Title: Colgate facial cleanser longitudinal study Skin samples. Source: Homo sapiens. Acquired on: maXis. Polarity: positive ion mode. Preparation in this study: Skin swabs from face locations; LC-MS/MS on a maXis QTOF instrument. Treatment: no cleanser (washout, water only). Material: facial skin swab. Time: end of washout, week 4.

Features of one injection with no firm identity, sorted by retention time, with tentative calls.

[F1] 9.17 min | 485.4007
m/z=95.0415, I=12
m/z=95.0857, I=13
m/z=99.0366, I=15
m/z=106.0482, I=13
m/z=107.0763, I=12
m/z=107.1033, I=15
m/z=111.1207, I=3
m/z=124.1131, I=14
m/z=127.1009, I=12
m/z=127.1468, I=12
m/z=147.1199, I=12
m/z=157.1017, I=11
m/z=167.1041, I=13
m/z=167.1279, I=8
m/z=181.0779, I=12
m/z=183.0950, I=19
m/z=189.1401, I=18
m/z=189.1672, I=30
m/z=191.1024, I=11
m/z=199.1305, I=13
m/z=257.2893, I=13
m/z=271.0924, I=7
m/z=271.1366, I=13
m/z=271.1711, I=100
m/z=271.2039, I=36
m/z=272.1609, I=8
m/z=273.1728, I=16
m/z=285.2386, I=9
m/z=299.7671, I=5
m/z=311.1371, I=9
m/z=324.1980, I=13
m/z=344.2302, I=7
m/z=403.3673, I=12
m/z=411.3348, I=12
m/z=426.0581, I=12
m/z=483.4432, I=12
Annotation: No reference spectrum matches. Formula: undetermined. Small ions: 157.1017 C12H13+, 127.1468 C9H19+, 124.1131 C8H14N+, 95.0857 C7H11+.

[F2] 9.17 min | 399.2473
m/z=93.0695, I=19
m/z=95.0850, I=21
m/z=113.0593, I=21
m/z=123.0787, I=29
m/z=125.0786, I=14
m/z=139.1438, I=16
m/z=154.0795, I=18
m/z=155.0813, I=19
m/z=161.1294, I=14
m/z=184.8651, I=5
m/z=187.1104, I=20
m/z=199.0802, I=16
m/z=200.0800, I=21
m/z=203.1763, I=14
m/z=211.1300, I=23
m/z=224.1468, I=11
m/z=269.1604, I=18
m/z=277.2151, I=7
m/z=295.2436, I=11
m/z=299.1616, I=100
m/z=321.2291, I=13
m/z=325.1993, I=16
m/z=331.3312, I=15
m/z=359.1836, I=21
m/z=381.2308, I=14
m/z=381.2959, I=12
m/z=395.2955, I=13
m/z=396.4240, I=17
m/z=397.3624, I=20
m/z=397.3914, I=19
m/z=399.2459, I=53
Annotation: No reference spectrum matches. Formula: undetermined. Small ions: 95.0850 C7H11+, 93.0695 C7H9+.

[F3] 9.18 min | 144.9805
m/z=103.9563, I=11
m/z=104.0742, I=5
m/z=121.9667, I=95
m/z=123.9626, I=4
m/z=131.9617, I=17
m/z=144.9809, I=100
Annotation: Reads as inorganic or metal-containing ion.

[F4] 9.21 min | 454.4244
m/z=110.1094, I=10
m/z=125.0887, I=10
m/z=125.1325, I=13 C9H17+
m/z=166.0549, I=4
m/z=191.1692, I=10
m/z=211.1709, I=10
m/z=222.1060, I=2
m/z=225.1811, I=17
m/z=226.1729, I=4
m/z=226.2159, I=100 C14H28NO+
m/z=227.2150, I=36
m/z=228.2209, I=10
m/z=233.1805, I=12
m/z=243.2233, I=7
m/z=244.2252, I=72 C14H30NO2+
m/z=245.2329, I=17
m/z=253.2117, I=8
m/z=254.2424, I=38
m/z=255.2550, I=22
m/z=272.2539, I=20
m/z=273.2633, I=8
m/z=281.1584, I=7
m/z=327.1667, I=4
m/z=362.3470, I=3
m/z=435.2923, I=6
m/z=435.4406, I=16
m/z=435.4939, I=10
m/z=437.4026, I=14
m/z=444.2672, I=10
m/z=452.2225, I=10
m/z=452.5158, I=7
Annotation: Tentatively the lipid Cer 28:1;O2 (C28H55NO3, [M+H]+).

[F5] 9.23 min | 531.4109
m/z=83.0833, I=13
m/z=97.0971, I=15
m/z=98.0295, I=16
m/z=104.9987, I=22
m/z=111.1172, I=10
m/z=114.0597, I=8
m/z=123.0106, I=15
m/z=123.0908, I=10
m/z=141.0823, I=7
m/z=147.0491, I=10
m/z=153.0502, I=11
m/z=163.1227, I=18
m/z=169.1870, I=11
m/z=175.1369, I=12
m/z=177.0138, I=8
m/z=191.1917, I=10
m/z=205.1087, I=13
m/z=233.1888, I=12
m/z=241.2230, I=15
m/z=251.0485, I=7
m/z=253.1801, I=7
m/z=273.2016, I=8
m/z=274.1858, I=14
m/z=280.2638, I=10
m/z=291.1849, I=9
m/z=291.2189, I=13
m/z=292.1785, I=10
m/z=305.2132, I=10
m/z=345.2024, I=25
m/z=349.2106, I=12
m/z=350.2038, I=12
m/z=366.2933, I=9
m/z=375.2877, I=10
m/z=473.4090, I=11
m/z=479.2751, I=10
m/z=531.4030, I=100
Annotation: The ion is C30H59O5S+. This scan alone may not settle the call. Some main peaks are unassigned, so the spectrum may be mixed.

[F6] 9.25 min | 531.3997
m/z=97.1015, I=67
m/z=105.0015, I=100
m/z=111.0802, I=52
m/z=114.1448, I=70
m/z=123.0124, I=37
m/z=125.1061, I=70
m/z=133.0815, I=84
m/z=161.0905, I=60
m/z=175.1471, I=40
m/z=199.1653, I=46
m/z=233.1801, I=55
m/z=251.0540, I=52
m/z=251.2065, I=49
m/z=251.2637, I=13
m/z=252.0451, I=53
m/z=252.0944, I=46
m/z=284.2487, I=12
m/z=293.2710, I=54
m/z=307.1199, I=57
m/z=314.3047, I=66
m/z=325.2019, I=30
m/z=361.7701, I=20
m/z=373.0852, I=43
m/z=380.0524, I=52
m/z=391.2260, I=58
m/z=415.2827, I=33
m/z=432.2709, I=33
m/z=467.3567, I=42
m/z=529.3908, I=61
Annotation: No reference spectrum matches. Formula: undetermined. Small ions: 161.0905 C6H13N2O3+, 97.1015 C7H13+.

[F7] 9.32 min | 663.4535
m/z=87.0321, I=9
m/z=154.0896, I=7
m/z=167.1065, I=7
m/z=173.1262, I=8
m/z=175.1238, I=9
m/z=177.1557, I=6
m/z=196.1197, I=9
m/z=215.1187, I=7
m/z=215.1555, I=5
m/z=229.0856, I=5
m/z=251.0425, I=11
m/z=255.1605, I=7
m/z=272.2420, I=6
m/z=283.2648, I=9
m/z=327.0768, I=33 C18H16O4P+
m/z=359.0103, I=8
m/z=379.2148, I=10
m/z=383.1389, I=42 C22H24O4P+
m/z=384.1386, I=9
m/z=384.1640, I=10
m/z=439.2050, I=100 C26H32O4P+
m/z=440.2036, I=12
m/z=440.2533, I=6
m/z=495.2614, I=55 C30H40O4P+ (C12H24 lost)
m/z=496.2589, I=25
m/z=497.2717, I=10
m/z=551.3186, I=29
m/z=551.3846, I=11
m/z=552.3176, I=22
m/z=603.4930, I=5
m/z=607.3895, I=42 C38H56O4P+ (C4H8 lost)
m/z=608.3821, I=9
m/z=621.3775, I=7
m/z=625.5197, I=6
m/z=661.4855, I=6
m/z=663.4470, I=80 C42H64O4P+ (precursor)
Annotation: Ion C42H64O4P+, likely [M+H]+ of C42H63O4P; structure open.
Chance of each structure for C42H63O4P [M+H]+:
  Tris(2,4-di-tert-butylphenyl)phosphate, CC(C)(C)c1ccc(OP(=O)(Oc2ccc(C(C)(C)C)cc2C(C)(C)C)Oc2ccc(C(C)(C)C)cc2C(C)(C)C)c(C(C)(C)C)c1, p=15%
  not listed, p=85%

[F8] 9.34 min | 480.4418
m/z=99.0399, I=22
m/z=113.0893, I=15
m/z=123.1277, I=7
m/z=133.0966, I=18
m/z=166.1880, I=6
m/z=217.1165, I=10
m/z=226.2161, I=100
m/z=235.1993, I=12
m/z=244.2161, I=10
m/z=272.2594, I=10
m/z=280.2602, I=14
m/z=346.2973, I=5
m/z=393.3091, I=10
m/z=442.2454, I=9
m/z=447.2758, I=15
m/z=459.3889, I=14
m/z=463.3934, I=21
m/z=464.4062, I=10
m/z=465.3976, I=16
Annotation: Best ion formula, uncertain: C30H58NO3+.

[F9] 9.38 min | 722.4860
m/z=115.0668, I=2
m/z=117.0871, I=2
m/z=137.1139, I=2
m/z=175.1267, I=2
m/z=233.1737, I=2
m/z=233.1986, I=1
m/z=251.0503, I=4
m/z=252.0554, I=2
m/z=285.2776, I=1
m/z=307.1120, I=3
m/z=327.0811, I=27
m/z=328.0865, I=4
m/z=349.2400, I=1
m/z=363.1785, I=1
m/z=383.1425, I=29
m/z=384.1468, I=12
m/z=439.2036, I=47 C26H32O4P+
m/z=440.2032, I=7
m/z=495.2654, I=49 C30H40O4P+
m/z=496.2686, I=19
m/z=497.2736, I=3
m/z=551.3287, I=30 C34H48O4P+ (C10H21NO lost)
m/z=552.3305, I=11
m/z=553.3423, I=3
m/z=607.3217, I=1
m/z=607.3912, I=36 C38H56O4P+ (C6H13NO lost)
m/z=608.3973, I=11
m/z=609.4081, I=3
m/z=610.4019, I=1
m/z=663.2861, I=1
m/z=663.4532, I=100 C42H64O4P+ (C2H5NO lost)
m/z=664.4601, I=44
m/z=665.4572, I=11
m/z=666.4678, I=1
m/z=685.4400, I=3
m/z=706.5838, I=1
Annotation: Best ion formula, uncertain: C44H69NO5P+.

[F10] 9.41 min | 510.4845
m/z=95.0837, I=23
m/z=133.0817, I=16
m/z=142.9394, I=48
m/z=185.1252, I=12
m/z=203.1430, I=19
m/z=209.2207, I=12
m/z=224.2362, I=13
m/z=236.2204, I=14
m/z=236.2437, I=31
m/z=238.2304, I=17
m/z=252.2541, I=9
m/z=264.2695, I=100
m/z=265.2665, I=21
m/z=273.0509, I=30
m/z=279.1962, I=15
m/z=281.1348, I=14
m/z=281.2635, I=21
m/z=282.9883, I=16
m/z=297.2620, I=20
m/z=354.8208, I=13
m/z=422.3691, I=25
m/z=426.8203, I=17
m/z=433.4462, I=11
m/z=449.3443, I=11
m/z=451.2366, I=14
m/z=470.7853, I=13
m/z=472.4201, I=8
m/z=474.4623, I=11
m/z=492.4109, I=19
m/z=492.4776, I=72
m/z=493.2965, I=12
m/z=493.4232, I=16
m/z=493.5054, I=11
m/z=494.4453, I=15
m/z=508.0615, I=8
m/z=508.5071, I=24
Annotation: Tentatively the lipid Cer 32:1;O2 (C32H63NO3, [M+H]+). Some main peaks are unassigned, so the spectrum may be mixed.

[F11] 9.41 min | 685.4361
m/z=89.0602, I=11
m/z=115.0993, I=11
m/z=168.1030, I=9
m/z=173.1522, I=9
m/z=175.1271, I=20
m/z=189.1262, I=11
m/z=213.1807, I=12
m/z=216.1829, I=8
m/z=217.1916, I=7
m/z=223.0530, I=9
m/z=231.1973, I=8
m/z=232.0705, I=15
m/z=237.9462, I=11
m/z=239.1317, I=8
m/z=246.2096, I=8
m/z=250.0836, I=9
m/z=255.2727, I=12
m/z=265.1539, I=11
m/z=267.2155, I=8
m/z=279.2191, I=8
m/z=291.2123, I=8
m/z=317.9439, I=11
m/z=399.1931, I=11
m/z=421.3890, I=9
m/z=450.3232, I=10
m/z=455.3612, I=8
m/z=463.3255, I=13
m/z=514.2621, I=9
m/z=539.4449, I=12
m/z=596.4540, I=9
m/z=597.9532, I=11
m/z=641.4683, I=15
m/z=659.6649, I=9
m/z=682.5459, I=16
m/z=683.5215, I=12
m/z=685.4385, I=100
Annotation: Best ion formula, uncertain: C42H63NaO4P+. Another ion of the same compound would help confirm this.

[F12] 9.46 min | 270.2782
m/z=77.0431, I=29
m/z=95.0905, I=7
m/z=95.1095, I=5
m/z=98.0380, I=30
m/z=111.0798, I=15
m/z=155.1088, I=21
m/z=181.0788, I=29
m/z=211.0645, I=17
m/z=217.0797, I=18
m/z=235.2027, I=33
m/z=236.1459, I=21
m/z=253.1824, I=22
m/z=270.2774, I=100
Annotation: Best ion formula, uncertain: C17H36NO+. This scan alone may not settle the call. Some main peaks are unassigned, so the spectrum may be mixed.

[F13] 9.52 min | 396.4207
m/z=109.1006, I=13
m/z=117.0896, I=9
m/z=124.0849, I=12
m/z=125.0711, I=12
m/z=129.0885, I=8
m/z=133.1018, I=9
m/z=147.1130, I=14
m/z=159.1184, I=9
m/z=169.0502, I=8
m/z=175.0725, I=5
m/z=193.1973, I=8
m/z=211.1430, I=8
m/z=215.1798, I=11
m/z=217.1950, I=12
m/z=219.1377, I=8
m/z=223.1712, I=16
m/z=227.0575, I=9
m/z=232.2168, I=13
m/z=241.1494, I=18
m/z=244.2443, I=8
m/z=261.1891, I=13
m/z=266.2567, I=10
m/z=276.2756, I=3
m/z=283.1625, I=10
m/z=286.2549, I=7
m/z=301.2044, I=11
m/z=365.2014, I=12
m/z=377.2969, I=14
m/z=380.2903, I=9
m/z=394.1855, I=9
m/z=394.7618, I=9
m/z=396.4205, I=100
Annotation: Best ion formula, uncertain: C26H54NO+. This scan alone may not settle the call.

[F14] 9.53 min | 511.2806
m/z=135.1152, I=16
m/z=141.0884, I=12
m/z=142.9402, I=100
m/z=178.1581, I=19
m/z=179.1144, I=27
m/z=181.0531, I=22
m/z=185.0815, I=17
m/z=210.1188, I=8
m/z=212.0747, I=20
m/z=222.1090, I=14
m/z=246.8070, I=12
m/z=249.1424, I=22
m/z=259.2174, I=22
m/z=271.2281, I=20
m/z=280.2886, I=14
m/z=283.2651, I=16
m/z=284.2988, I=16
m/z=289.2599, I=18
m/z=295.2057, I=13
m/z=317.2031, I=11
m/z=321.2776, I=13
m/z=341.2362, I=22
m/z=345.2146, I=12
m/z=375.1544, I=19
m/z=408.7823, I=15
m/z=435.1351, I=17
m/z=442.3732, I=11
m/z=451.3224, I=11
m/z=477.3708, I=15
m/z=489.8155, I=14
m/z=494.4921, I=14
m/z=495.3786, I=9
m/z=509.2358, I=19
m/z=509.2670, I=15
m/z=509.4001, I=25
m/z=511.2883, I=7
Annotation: Best ion formula, uncertain: C34H39O4+. Possibly formed in the source. Some main peaks are unassigned, so the spectrum may be mixed.

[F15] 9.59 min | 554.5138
m/z=97.0638, I=4 C6H9O+
m/z=117.9597, I=4
m/z=142.9399, I=14
m/z=149.0968, I=4 C10H13O+
m/z=231.1429, I=5
m/z=239.2154, I=8
m/z=250.2550, I=7
m/z=251.2623, I=4
m/z=252.2689, I=26 C17H34N+
m/z=254.2491, I=4
m/z=256.2641, I=4
m/z=264.2686, I=100 C18H34N+
m/z=265.2711, I=13
m/z=272.2567, I=4
m/z=273.2562, I=4 C20H33+
m/z=281.2457, I=5 C18H33O2+
m/z=282.2795, I=19 C18H36NO+
m/z=284.2928, I=4 C18H38NO+
m/z=286.2643, I=5
m/z=292.2587, I=4
m/z=298.3078, I=4
m/z=306.2834, I=4
m/z=309.2028, I=5
m/z=312.2865, I=4
m/z=415.2913, I=4
m/z=465.3706, I=5
m/z=506.4917, I=6 C33H64NO2+ (CH4O2 lost)
m/z=507.4983, I=6
m/z=511.2787, I=11
m/z=513.2939, I=4
m/z=518.4857, I=15
m/z=519.4866, I=9
m/z=536.5033, I=53 C34H66NO3+ (H2O lost)
m/z=537.5060, I=13
m/z=538.5146, I=10
m/z=551.6492, I=4
Annotation: Likely the lipid Cer 34:1;O3 (C34H67NO4, [M+H]+).
